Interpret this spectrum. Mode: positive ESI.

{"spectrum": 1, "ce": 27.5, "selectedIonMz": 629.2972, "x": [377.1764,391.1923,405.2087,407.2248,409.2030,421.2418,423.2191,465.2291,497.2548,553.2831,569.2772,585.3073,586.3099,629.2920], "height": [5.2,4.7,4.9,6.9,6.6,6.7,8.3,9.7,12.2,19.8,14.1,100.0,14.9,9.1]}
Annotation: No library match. Tentative formulas, best first: C29H50NaO11S+ (score 0.21, explains 87%). Neutral losses: CO2 to 585.3073, C2H4O2 to 569.2772, C5H8O4 to 497.2548.
